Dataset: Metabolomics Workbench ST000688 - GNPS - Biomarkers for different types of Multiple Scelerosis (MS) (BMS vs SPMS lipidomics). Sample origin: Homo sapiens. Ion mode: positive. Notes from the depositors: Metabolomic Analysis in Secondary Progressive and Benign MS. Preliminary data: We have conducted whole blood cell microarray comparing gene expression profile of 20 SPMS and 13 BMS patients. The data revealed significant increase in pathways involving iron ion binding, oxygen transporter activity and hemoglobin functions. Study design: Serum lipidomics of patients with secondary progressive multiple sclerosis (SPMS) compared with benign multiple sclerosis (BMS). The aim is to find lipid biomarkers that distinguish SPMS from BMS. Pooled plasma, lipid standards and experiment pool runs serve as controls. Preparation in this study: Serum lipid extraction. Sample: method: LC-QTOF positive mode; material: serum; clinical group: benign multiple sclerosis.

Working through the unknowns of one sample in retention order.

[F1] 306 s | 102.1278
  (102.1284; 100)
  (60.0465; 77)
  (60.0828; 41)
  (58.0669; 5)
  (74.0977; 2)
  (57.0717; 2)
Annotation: Best ion formula, uncertain: C6H16N+.

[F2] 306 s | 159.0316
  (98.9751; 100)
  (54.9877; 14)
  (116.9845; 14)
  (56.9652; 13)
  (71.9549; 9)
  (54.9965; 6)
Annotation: Likely inorganic or metal-containing ion.

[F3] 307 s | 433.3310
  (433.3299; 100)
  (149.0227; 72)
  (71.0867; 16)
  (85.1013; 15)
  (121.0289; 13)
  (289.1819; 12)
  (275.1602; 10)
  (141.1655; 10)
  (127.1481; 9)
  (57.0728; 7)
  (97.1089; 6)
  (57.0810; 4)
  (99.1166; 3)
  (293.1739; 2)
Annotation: C27H45O4+; most likely C27H44O4 as [M+H]+. No structure assigned.
Candidates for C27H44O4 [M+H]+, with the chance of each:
2-O-decyl 1-O-nonyl benzene-1,2-dicarboxylate, CCCCCCCCCCOC(=O)c1ccccc1C(=O)OCCCCCCCCC 0.30
CC(C)CCCCCCCOC(=O)c1ccccc1C(=O)OCCCCCCC(C)C 0.03
CC(CCCOC(=O)c1ccccc1C(=O)OCCC(C)CC(C)(C)C)CC(C)(C)C (in silico) 0.03
other 0.64
Annotated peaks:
433.3299 C27H45O4+ (precursor)
149.0227 C8H5O3+
127.1481 C9H19+
121.0289 C7H5O2+
99.1166 C7H15+
85.1013 C6H13+
71.0867 C5H11+

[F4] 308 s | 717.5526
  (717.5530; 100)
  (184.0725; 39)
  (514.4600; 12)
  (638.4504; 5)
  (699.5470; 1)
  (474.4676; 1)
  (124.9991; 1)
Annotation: Best ion formula, uncertain: C39H78N2O7P+.
Annotated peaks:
717.5530 C39H78N2O7P+ (precursor)
184.0725 C5H15NO4P+

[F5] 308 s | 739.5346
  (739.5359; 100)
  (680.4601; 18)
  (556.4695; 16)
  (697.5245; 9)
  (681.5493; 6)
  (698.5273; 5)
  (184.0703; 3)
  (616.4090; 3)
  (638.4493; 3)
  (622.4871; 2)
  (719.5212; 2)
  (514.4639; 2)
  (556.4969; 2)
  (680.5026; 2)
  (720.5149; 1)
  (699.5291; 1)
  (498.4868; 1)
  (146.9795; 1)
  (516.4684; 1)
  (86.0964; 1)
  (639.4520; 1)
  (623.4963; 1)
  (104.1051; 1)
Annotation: Probably SM 34:2;O3, C39H77N2O7P, as [M+Na]+.
Annotated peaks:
739.5359 C39H77N2NaO7P+ (precursor)
697.5245 C37H75N2NaO6P+
680.4601 C36H68NNaO7P+
514.4639 C34H60NO2+
498.4868 C31H64NO3+
86.0964 C5H12N+

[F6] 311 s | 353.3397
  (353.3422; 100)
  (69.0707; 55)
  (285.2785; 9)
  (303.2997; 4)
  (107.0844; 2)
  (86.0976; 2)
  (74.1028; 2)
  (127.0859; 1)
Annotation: C23H45O2+; most likely C23H44O2 as [M+H]+. No structure assigned. Class: Fatty Acyls.
Candidates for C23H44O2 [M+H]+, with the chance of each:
3-methylbut-3-enyl octadecanoate, C=C(C)CCOC(=O)CCCCCCCCCCCCCCCCC 0.21
other 0.79
Annotated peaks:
353.3422 C23H45O2+ (precursor)
285.2785 C18H37O2+
69.0707 C5H9+

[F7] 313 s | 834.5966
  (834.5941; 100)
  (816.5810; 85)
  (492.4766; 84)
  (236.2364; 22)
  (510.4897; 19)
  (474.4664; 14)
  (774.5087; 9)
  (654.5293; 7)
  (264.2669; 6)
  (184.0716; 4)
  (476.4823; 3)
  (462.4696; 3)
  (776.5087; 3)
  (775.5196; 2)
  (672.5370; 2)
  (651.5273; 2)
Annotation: Tentatively the lipid Hex2Cer 32:1;O2 (C44H83NO13, [M+H]+).
Annotated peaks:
834.5941 C44H84NO13+ (precursor)
816.5810 C44H82NO12+
654.5293 C38H72NO7+
510.4897 C32H64NO3+
492.4766 C32H62NO2+
474.4664 C32H60NO+
264.2669 C18H34N+
236.2364 C16H30N+

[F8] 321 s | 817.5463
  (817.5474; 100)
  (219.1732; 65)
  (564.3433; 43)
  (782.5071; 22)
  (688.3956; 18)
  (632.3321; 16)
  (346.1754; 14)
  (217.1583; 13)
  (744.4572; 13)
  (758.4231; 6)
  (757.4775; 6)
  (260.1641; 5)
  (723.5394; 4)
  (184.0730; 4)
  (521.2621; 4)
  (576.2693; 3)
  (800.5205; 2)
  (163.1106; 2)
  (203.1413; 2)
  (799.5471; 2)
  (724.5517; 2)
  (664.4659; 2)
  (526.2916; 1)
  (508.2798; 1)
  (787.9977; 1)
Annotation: C48H73N4O7+; most likely C48H69N3O7 as [M+NH4]+. No structure assigned.
Candidates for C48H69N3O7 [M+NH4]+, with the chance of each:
CC(C)(C)c1cc(Cn2c(=O)n(Cc3cc(C(C)(C)C)c(O)c(C(C)(C)C)c3)c(=O)n(C(O)c3cc(C(C)(C)C)c(O)c(C(C)(C)C)c3)c2=O)cc(C(C)(C)C)c1O (in silico) 0.12
CC(C)(C)c1cc(Cn2c(=O)n(Cc3cc(C(C)(C)C)c(O)c(C(C)(C)C)c3)c(=O)n(Cc3cc(C(C)(C)C)c(O)c(C(C)(C)CO)c3)c2=O)cc(C(C)(C)C)c1O (in silico) 0.04
other 0.84
Annotated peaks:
817.5474 C48H73N4O7+ (precursor)
782.5071 C48H68N3O6+
757.4775 C46H65N2O7+
744.4572 C44H62N3O7+
688.3956 C40H54N3O7+
632.3321 C36H46N3O7+
576.2693 C32H38N3O7+
564.3433 C33H46N3O5+
521.2621 C30H37N2O6+
346.1754 C18H24N3O4+
260.1641 C16H22NO2+
219.1732 C15H23O+
217.1583 C15H21O+

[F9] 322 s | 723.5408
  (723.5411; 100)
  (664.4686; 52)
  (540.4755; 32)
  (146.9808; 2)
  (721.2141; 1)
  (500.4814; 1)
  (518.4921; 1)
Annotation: Tentatively the lipid SM 34:2;O2 (C39H77N2O6P, [M+Na]+).
Annotated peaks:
723.5411 C39H77N2NaO6P+ (precursor)
664.4686 C36H68NNaO6P+

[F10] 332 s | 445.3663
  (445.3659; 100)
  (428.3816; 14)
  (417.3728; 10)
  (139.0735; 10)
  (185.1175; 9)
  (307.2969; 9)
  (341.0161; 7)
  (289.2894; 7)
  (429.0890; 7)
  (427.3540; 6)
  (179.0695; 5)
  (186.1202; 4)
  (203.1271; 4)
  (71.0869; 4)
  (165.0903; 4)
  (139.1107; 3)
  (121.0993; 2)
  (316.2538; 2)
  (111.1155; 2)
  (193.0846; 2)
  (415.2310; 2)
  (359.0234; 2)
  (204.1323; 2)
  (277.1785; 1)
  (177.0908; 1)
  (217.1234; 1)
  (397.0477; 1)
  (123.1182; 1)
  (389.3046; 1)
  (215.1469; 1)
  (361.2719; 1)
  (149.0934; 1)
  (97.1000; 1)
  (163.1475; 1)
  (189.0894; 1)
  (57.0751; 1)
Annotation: Best ion formula, uncertain: C29H49O3+. This scan alone may not settle the call.
Annotated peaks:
445.3659 C29H49O3+ (precursor)
427.3540 C29H47O2+
417.3728 C28H49O2+
389.3046 C25H41O3+
361.2719 C23H37O3+
307.2969 C21H39O+
289.2894 C21H37+
277.1785 C17H25O3+
217.1234 C14H17O2+
193.0846 C11H13O3+
189.0894 C12H13O2+
185.1175 C10H17O3+
179.0695 C10H11O3+
177.0908 C11H13O2+
165.0903 C10H13O2+
163.1475 C12H19+
139.1107 C9H15O+
139.0735 C8H11O2+
111.1155 C8H15+
97.1000 C7H13+

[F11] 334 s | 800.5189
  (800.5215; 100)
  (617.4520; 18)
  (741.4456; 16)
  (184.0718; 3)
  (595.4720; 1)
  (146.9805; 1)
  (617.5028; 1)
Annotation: Tentatively the lipid PC 36:6 (C44H76NO8P, [M+Na]+).
Annotated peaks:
800.5215 C44H76NNaO8P+ (precursor)
741.4456 C41H67NaO8P+
146.9805 C2H5NaO4P+

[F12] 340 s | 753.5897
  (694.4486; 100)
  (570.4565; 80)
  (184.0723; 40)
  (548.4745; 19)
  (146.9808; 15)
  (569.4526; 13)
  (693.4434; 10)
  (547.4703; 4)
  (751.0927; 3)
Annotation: Best ion formula, uncertain: C43H82N2O6P+.

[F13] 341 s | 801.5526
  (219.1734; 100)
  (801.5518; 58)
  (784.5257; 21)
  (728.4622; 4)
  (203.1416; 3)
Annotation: Tentatively Irganox 3114, CC(C)(C)c1cc(Cn2c(=O)n(Cc3cc(C(C)(C)C)c(O)c(C(C)(C)C)c3)c(=O)n(Cc3cc(C(C)(C)C)c(O)c(C(C)(C)C)c3)c2=O)cc(C(C)(C)C)c1O (C48H69N3O6, [M+NH4]+).
Candidates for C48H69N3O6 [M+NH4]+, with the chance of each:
Irganox 3114, CC(C)(C)c1cc(Cn2c(=O)n(Cc3cc(C(C)(C)C)c(O)c(C(C)(C)C)c3)c(=O)n(Cc3cc(C(C)(C)C)c(O)c(C(C)(C)C)c3)c2=O)cc(C(C)(C)C)c1O 0.65
other 0.35
Annotated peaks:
801.5518 C48H73N4O6+ (precursor)
784.5257 C48H70N3O6+
728.4622 C44H62N3O6+
219.1734 C15H23O+

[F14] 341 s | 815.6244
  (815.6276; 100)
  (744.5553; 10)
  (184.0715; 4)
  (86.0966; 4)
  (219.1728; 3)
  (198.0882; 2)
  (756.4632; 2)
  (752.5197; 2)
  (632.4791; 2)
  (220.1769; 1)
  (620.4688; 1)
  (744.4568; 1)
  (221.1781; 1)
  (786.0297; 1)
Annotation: C45H88N2O8P+; most likely C45H84NO8P as [M+NH4]+. No structure assigned.
Annotated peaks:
815.6276 C45H88N2O8P+ (precursor)
744.5553 C41H79NO8P+
219.1728 C15H23O+
198.0882 C6H17NO4P+
184.0715 C5H15NO4P+
86.0966 C5H12N+

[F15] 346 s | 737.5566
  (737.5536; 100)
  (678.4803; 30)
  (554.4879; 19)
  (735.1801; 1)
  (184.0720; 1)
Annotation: C40H79N2NaO6P+; most likely C40H79N2O6P as [M+Na]+. No structure assigned.
Annotated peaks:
737.5536 C40H79N2NaO6P+ (precursor)
678.4803 C37H70NNaO6P+
